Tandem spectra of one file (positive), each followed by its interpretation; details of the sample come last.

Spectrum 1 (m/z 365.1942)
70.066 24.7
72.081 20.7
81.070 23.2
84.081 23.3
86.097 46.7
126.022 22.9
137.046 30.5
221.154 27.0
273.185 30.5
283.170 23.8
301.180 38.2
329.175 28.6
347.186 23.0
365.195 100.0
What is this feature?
Losses from the precursor: 2 H2O to 329.175. Small ions: 86.097 C5H12N+, 84.081 C5H10N+, 81.070 C6H9+, 72.081 C4H10N+, 70.066 C4H8N+. No confident formula. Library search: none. Eluted at 2.6 min.

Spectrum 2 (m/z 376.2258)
70.066 100.0 [C4H8N+]
84.081 10.4 [C5H10N+]
86.097 45.9 [C5H12N+]
104.053 21.6
111.081 8.5 [C7H11O+]
120.081 22.4 [C8H10N+]
169.134 9.3 [C9H17N2O+]
172.116 26.0
217.136 75.6
218.140 11.1
229.155 8.1 [C11H21N2O3+]
245.131 24.0
263.140 14.2 [C14H19N2O3+]
279.171 8.6 [C15H23N2O3+ (C5H7NO lost)]
Best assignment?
Ion C20H30N3O4+, likely [M+H]+ of C20H29N3O4; structure open. Confidence 0.74. Eluted at 2.6 min.

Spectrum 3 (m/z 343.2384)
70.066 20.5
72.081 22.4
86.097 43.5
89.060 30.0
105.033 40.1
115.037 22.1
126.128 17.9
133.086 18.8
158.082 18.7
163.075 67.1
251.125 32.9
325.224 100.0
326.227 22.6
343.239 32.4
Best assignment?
Small ions: 126.128 C8H16N+, 89.060 C4H9O2+, 86.097 C5H12N+, 72.081 C4H10N+, 70.066 C4H8N+. No confident formula. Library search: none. Eluted at 2.6 min.

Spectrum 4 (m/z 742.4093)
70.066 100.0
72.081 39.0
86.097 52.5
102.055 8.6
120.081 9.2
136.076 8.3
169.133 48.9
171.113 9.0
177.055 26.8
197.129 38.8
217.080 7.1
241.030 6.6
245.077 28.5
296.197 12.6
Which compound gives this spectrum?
Small ions: 120.081 C8H10N+, 102.055 C4H8NO2+, 86.097 C5H12N+, 72.081 C4H10N+, 70.066 C4H8N+. No confident formula. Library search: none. Eluted at 2.6 min.

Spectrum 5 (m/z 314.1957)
58.066 4.7
70.066 21.3
84.081 25.5
86.097 9.0
105.034 11.4 [C7H5O+]
110.097 8.6
112.112 8.4
130.087 4.7
149.060 82.4 [C9H9O2+]
254.175 20.8 [C14H24NO3+ (C2H4O2 lost)]
268.096 4.4
271.202 8.1
296.185 8.0 [C16H26NO4+ (H2O lost)]
314.196 100.0 [C16H28NO5+ precursor]
Identity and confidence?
Ion formula probably C16H28NO5+. This spectrum alone may not be enough to confirm it. Confidence 0.57. Eluted at 2.6 min.

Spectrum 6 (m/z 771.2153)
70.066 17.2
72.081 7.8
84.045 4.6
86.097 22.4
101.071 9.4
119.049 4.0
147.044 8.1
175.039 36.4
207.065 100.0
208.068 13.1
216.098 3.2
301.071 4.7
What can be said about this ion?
Small ions: 101.071 C4H9N2O+, 86.097 C5H12N+, 72.081 C4H10N+, 70.066 C4H8N+. No confident formula. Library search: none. Eluted at 2.6 min.

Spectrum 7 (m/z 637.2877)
70.065 19.8 [C4H8N+]
86.097 20.0 [C5H12N+]
140.071 39.8 [C7H10NO2+]
148.076 24.3 [C9H10NO+]
164.071 58.9 [C9H10NO2+]
166.086 86.6 [C9H12NO2+]
307.165 20.6 [C16H23N2O4+]
311.138 100.0 [C18H19N2O3+]
312.144 38.0
313.154 38.1 [C18H21N2O3+]
337.119 28.8 [C19H17N2O4+]
339.134 26.2 [C19H19N2O4+]
452.218 97.9 [C25H30N3O5+]
453.221 28.4
Which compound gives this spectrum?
Ion formula probably C33H41N4O9+. Confidence 0.74. Eluted at 2.6 min.

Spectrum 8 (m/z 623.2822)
70.065 13.9 [C4H8N+]
74.060 10.7 [C3H8NO+]
86.097 19.0 [C5H12N+]
136.076 81.0 [C8H10NO+]
146.060 74.2 [C9H8NO+]
159.092 27.5 [C10H11N2+]
188.071 100.0 [C11H10NO2+]
189.074 10.8
205.097 46.3 [C11H13N2O2+]
245.129 11.4 [C14H17N2O2+]
273.123 71.1 [C15H17N2O3+]
301.118 17.3 [C16H17N2O4+]
306.144 12.5
318.146 12.1 [C16H20N3O4+]
What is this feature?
Ion formula probably C31H39N6O8+. Confidence 0.76. Eluted at 2.6 min.

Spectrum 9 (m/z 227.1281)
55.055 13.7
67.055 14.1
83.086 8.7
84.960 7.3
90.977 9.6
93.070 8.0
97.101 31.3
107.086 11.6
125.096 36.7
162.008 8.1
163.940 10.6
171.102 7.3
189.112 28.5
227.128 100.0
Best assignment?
Small ions: 107.086 C8H11+, 97.101 C7H13+, 93.070 C7H9+, 83.086 C6H11+, 67.055 C5H7+, 55.055 C4H7+. No confident formula. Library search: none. Eluted at 2.7 min.

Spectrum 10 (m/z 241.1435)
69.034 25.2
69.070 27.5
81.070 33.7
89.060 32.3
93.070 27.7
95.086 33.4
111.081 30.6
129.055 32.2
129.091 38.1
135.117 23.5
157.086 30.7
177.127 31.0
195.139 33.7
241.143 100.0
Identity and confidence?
Losses from the precursor: CH2O2 to 195.139, CH2O2 + H2O to 177.127, C6H10O4 to 95.086. Small ions: 135.117 C10H15+, 95.086 C7H11+, 93.070 C7H9+, 89.060 C4H9O2+, 81.070 C6H9+, 69.070 C5H9+, 69.034 C4H5O+. No confident formula. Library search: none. Eluted at 2.7 min.

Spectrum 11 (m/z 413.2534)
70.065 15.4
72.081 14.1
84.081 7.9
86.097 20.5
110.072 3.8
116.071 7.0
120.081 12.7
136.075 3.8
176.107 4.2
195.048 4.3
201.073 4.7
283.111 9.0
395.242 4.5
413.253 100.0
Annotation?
Losses from the precursor: H2O to 395.242. Small ions: 120.081 C8H10N+, 116.071 C5H10NO2+, 86.097 C5H12N+, 84.081 C5H10N+, 72.081 C4H10N+, 70.065 C4H8N+. No confident formula. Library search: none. Eluted at 2.7 min.

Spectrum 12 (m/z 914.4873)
70.066 59.9 [C4H8N+]
72.081 21.3 [C4H10N+]
84.081 8.3 [C5H10N+]
86.097 100.0 [C5H12N+]
88.040 8.2 [C3H6NO2+]
143.118 7.3 [C7H15N2O+]
157.134 10.2 [C8H17N2O+]
185.129 10.6 [C9H17N2O2+]
187.108 58.1 [C8H15N2O3+]
217.119 25.8 [C9H17N2O4+]
284.087 12.4 [C11H14N3O6+]
286.139 9.5
298.213 8.6 [C15H28N3O3+]
302.098 7.9
What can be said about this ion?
Ion formula probably C40H68N9O15+. A better scan would help confirm this. Confidence 0.76. Eluted at 2.7 min.

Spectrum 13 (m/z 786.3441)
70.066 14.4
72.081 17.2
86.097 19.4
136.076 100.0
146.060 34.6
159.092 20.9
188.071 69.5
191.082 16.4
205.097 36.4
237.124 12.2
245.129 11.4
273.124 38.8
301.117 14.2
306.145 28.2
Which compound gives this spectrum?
Small ions: 159.092 C10H11N2+, 86.097 C5H12N+, 72.081 C4H10N+, 70.066 C4H8N+. No confident formula. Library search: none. Eluted at 2.7 min.

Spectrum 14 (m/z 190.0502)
105.963 3.7
116.966 4.4
121.065 3.7
139.982 8.4
162.055 98.7 [C9H8NO2+ (CO lost)]
162.092 3.1
163.059 9.0
167.977 15.1
190.050 100.0 [C10H8NO3+ precursor]
Identity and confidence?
Likely Kynurenic acid, O=C(O)c1cc(=O)c2ccccc2[nH]1 (C10H7NO3, [M+H]+). A better scan would help confirm this. Confidence 0.72. Eluted at 2.7 min.
Possible structures for C10H7NO3 [M+H]+ (probability): 0.72 Kynurenic acid, O=C(O)c1cc(=O)c2ccccc2[nH]1; 0.28 other

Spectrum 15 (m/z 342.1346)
70.066 16.3 [C4H8N+]
84.081 10.7 [C5H10N+]
86.096 11.7 [C5H12N+]
97.065 9.9 [C6H9O+]
105.034 23.5 [C7H5O+]
107.049 70.4 [C7H7O+]
123.044 12.5 [C7H7O2+]
163.076 34.3 [C10H11O2+]
219.066 39.3 [C12H11O4+]
251.125 8.2
324.123 10.2 [C19H18NO4+ (H2O lost)]
325.107 87.4 [C19H17O5+ (NH3 lost)]
326.111 18.8
342.134 100.0 [C19H20NO5+ precursor]
What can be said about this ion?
Ion formula probably C19H20NO5+. A better scan would help confirm this. Confidence 0.52. Eluted at 2.7 min.
Possible structures for C19H19NO5 [M+H]+ (probability): 0.26 O=C1CC(c2ccc(O)cc2)Oc2cc(O)c(C3CCCN3)c(O)c21; 0.74 other

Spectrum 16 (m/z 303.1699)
84.081 12.9 [C5H10N+]
86.097 3.9
107.049 5.9 [C7H7O+]
124.076 15.7 [C7H10NO+]
133.065 35.5 [C9H9O+]
134.069 4.9
147.081 8.4 [C10H11O+]
173.097 10.9 [C12H13O+]
180.102 100.0 [C10H14NO2+]
181.106 9.6
239.107 4.2 [C16H15O2+ (CH8N2O lost)]
257.045 5.9
285.124 6.0
303.170 8.6 [C17H23N2O3+ precursor]
What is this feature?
The ion is C17H23N2O3+. A better scan would help confirm this. Confidence 0.96. Eluted at 2.7 min.

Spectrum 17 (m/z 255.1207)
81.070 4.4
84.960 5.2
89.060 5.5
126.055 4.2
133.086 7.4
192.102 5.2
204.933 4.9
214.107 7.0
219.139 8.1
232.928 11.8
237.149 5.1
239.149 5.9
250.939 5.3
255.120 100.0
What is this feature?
Small ions: 89.060 C4H9O2+, 81.070 C6H9+. No confident formula. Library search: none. Eluted at 2.7 min.

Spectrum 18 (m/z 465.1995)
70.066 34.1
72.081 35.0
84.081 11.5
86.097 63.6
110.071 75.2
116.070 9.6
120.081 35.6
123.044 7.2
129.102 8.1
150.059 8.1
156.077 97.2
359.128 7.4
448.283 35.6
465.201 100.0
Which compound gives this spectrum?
Ion formula probably C24H30N2NaO6+. This ion alone may not settle the call. Eluted at 2.7 min.

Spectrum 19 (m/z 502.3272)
70.066 9.7 [C4H8N+]
72.081 7.0 [C4H10N+]
86.097 100.0 [C5H12N+]
87.100 4.6
140.068 7.4
173.129 7.1 [C8H17N2O2+]
183.114 5.3 [C9H15N2O2+]
189.123 6.1 [C8H17N2O3+]
199.181 6.0 [C11H23N2O+]
201.124 11.0 [C9H17N2O3+]
227.176 5.7 [C12H23N2O2+]
296.196 18.3 [C15H26N3O3+]
297.199 3.9
314.208 8.2 [C15H28N3O4+]
Annotation?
Ion formula probably C23H44N5O7+. A better scan would help confirm this. Confidence 0.69. Eluted at 2.7 min.

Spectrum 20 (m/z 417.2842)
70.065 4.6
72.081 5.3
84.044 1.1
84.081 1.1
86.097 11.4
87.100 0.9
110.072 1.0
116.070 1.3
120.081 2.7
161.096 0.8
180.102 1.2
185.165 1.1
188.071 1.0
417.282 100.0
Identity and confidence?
Small ions: 120.081 C8H10N+, 116.070 C5H10NO2+, 86.097 C5H12N+, 84.081 C5H10N+, 84.044 C4H6NO+, 72.081 C4H10N+, 70.065 C4H8N+. No confident formula. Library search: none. Eluted at 2.7 min.

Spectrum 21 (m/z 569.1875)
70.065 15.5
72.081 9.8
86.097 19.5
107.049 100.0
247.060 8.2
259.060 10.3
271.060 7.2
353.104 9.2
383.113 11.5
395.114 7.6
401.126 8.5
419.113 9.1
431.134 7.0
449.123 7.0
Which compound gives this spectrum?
Small ions: 86.097 C5H12N+, 72.081 C4H10N+, 70.065 C4H8N+. No confident formula. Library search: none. Eluted at 2.7 min.

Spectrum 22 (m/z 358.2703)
70.066 3.3
72.081 4.4 [C4H10N+]
86.097 100.0 [C5H12N+]
87.100 5.0
132.102 4.0 [C6H14NO2+]
199.181 45.7 [C11H23N2O+]
200.184 6.9
227.176 19.9 [C12H23N2O2+]
245.186 6.8 [C12H25N2O3+]
What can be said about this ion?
Ion C18H36N3O4+, likely [M+H]+ of C18H35N3O4; structure open. Confidence 0.99. Eluted at 2.8 min.
Possible structures for C18H35N3O4 [M+H]+ (probability): 0.15 Leu-leu-leu, CC(C)CC(N)C(=O)NC(CC(C)C)C(=O)NC(CC(C)C)C(=O)O; 0.04 Ile-Ile-Ile, CCC(C)C(N)C(=O)NC(C(=O)NC(C(=O)O)C(C)CC)C(C)CC; 0.81 other

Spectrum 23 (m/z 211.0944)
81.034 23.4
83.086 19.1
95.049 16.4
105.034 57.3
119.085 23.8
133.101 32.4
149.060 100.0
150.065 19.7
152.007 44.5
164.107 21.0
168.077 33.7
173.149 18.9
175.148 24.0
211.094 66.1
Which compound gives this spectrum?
The ion is C9H16NaO4+. This ion alone may not settle the call. Eluted at 2.8 min.

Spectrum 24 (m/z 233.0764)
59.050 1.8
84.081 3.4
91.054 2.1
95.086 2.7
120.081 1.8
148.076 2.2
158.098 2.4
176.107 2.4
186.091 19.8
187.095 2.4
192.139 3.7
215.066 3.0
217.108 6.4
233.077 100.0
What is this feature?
Losses from the precursor: H2O to 215.066. Small ions: 158.098 C11H12N+, 120.081 C8H10N+, 59.050 C3H7O+. No confident formula. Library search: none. Eluted at 2.8 min.

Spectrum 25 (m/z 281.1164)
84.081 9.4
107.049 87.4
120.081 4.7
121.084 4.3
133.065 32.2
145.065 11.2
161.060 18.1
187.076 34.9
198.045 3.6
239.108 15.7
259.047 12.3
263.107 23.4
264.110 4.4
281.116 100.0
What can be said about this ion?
Losses from the precursor: H2O to 263.107. Small ions: 120.081 C8H10N+, 84.081 C5H10N+. Formula candidates: C13H18ClN4O+ (77% of fragment height). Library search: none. Eluted at 2.8 min.

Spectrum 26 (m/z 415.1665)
70.066 14.4 [C4H8N+]
72.081 100.0 [C4H10N+]
86.097 35.5 [C5H12N+]
107.049 26.1 [C7H7O+]
137.060 38.5 [C8H9O2+]
220.134 84.5 [C13H18NO2+]
221.137 13.2
237.160 70.5 [C13H21N2O2+]
238.163 13.3
245.070 49.3
250.144 66.6 [C14H20NO3+]
263.080 28.9
267.171 54.9 [C14H23N2O3+]
415.162 12.4 [C20H28N2NaO4S+ precursor]
Best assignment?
Ion formula probably C20H28N2NaO4S+. This ion alone may not settle the call. Confidence 0.74. Eluted at 2.8 min.

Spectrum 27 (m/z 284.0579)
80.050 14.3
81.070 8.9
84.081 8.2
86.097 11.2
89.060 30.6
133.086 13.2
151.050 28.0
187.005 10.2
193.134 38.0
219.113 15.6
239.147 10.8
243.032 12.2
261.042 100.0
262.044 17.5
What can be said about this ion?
Small ions: 89.060 C4H9O2+, 84.081 C5H10N+, 81.070 C6H9+, 80.050 C5H6N+. No confident formula. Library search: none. Eluted at 2.8 min.

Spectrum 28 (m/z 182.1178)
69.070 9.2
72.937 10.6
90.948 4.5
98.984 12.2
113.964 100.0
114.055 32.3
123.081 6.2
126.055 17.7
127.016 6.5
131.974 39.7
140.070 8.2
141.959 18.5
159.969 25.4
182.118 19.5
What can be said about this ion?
Ion formula probably C10H16NO2+. A better scan would help confirm this. Some main peaks are unassigned, so the spectrum may be mixed. Eluted at 2.8 min.

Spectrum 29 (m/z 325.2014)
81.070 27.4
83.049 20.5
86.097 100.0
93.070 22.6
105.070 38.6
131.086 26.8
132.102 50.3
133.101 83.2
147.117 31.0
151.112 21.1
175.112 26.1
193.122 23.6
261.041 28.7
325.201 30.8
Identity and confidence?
Small ions: 147.117 C11H15+, 133.101 C10H13+, 131.086 C10H11+, 105.070 C8H9+, 93.070 C7H9+, 86.097 C5H12N+, 83.049 C5H7O+, 81.070 C6H9+. No confident formula. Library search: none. Eluted at 2.8 min.

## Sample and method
Source: Mus musculus
Acquired on: Q Exactive
Preparation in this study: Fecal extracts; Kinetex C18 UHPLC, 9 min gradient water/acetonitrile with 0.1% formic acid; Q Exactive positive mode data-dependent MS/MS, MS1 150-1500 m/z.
Strain: C57BL/6N
Material: feces
Method: C18 UHPLC, Q Exactive, positive mode
Project: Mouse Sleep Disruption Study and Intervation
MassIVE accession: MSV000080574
